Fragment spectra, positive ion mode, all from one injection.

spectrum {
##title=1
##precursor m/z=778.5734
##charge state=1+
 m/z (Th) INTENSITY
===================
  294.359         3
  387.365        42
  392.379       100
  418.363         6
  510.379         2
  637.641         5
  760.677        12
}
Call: Ion formula C45H81NO7P+; adduct and structure open. This scan alone may not settle the call. Much of the strong signal is not assigned to this ion. Retention 3514 s.

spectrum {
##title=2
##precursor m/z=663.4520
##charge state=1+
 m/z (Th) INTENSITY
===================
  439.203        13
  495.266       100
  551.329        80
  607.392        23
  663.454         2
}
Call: [M+H]+ of C42H63O4P; probably Tris(2,4-di-tert-butylphenyl)phosphate, CC(C)(C)c1ccc(OP(=O)(Oc2ccc(C(C)(C)C)cc2C(C)(C)C)Oc2ccc(C(C)(C)C)cc2C(C)(C)C)c(C(C)(C)C)c1 or a near isomer. Class: Organic phosphoric acids and derivatives. Confidence 0.75. Retention 3517 s.
Ranked candidates for C42H63O4P [M+H]+: 0.40 Tris(2,4-di-tert-butylphenyl)phosphate, CC(C)(C)c1ccc(OP(=O)(Oc2ccc(C(C)(C)C)cc2C(C)(C)C)Oc2ccc(C(C)(C)C)cc2C(C)(C)C)c(C(C)(C)C)c1; 0.04 tris(3,5-ditert-butylphenyl) phosphate, CC(C)(C)c1cc(OP(=O)(Oc2cc(C(C)(C)C)cc(C(C)(C)C)c2)Oc2cc(C(C)(C)C)cc(C(C)(C)C)c2)cc(C(C)(C)C)c1; 0.56 something else
Peak formulas, by exact mass: m/z 439.203 C26H32O4P+; m/z 495.266 C30H40O4P+ (C12H24 lost); m/z 551.329 C34H48O4P+ (C8H16 lost); m/z 607.392 C38H56O4P+ (C4H8 lost); m/z 663.454 precursor

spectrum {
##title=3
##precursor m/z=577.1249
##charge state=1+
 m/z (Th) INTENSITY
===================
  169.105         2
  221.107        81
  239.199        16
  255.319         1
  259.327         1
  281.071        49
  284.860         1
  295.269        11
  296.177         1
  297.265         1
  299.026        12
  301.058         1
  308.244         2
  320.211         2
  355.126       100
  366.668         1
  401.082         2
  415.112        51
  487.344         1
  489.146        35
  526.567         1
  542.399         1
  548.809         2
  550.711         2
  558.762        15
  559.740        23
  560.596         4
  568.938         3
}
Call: Likely siloxane background ion. This scan alone may not settle the call. Confidence 0.93. Retention 3518 s.

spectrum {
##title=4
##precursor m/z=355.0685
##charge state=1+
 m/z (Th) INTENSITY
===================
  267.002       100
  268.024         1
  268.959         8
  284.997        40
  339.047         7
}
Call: Likely siloxane background ion. This scan alone may not settle the call. Confidence 0.93. Retention 3519 s.

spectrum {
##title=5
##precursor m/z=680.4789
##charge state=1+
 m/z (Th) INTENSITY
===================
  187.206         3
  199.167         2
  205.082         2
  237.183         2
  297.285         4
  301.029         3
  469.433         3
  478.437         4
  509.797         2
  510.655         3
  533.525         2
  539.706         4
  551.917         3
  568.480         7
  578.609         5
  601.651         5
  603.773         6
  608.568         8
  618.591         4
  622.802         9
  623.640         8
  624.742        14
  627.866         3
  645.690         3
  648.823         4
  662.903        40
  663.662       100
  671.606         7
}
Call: Tentative composition C42H67NO4P+. Another ion of the same compound would help confirm this. Much of the strong signal is not assigned to this ion. Retention 3520 s.

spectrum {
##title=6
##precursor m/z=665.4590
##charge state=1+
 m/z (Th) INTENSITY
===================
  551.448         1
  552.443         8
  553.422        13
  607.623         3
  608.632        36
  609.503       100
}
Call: Tentative composition C42H64O4P+. What was isolated is the M+2 isotope of that ion. Retention 3521 s.

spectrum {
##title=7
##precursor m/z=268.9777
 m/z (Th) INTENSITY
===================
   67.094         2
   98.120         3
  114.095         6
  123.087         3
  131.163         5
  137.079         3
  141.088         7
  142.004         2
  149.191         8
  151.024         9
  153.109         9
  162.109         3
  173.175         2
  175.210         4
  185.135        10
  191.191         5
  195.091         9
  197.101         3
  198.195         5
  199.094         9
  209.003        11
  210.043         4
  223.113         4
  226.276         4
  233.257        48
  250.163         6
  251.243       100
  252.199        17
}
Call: Likely inorganic or metal-containing ion. This scan alone may not settle the call. Confidence 0.78. Retention 3523 s.

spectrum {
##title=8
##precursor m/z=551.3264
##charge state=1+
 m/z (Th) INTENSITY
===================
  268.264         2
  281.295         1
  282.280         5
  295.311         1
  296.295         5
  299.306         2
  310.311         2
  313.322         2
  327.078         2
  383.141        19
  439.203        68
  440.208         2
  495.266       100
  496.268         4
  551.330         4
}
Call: [M+H]+ of C34H47O4P; best candidate, uncertain: bis(2,4-ditert-butylphenyl) phenyl phosphate, CC(C)(C)c1ccc(OP(=O)(Oc2ccccc2)Oc2ccc(C(C)(C)C)cc2C(C)(C)C)c(C(C)(C)C)c1. Class: Organic phosphoric acids and derivatives. Confidence 0.54. Retention 3525 s.
Ranked candidates for C34H47O4P [M+H]+: 0.54 bis(2,4-ditert-butylphenyl) phenyl phosphate, CC(C)(C)c1ccc(OP(=O)(Oc2ccccc2)Oc2ccc(C(C)(C)C)cc2C(C)(C)C)c(C(C)(C)C)c1; 0.46 something else
Peak formulas, by exact mass: m/z 383.141 C22H24O4P+ (C12H24 lost); m/z 439.203 C26H32O4P+ (C8H16 lost); m/z 495.266 C30H40O4P+ (C4H8 lost); m/z 551.330 precursor

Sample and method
Source: Homo sapiens
Acquired on: LTQ Orbitrap Velos
Sample: time: 12 hours; treatment: MERS-CoV delta35 mutant infection; method: lipidomics, positive mode; material: Calu-3 2B4 cells
Study: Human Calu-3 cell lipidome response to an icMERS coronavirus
